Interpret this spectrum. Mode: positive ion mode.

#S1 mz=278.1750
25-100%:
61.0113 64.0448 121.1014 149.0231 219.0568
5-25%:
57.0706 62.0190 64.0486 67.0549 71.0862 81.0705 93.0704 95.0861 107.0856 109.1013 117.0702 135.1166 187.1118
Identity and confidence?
By mass alone: 149.0231 C8H5O3+, 117.0702 C9H9+, 109.1013 C8H13+, 107.0856 C8H11+, 95.0861 C7H11+, 93.0704 C7H9+, 81.0705 C6H9+, 67.0549 C5H7+. Formula: undetermined. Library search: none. Retention 4.0 min.

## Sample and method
Organism or sample type: Euphorbiaceae
Mass spectrometer: Q-Exactive Plus
Study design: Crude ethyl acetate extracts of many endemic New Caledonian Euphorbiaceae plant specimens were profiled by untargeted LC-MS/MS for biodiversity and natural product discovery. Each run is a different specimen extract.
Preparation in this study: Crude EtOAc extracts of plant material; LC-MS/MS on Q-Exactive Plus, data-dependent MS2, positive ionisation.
Setting: New Caledonia
Method: Q-Exactive Plus, ddMS2, positive mode
Material: plant crude extract
Extract: ethyl acetate
Title: New Caledonian Euphorbiaceae part2
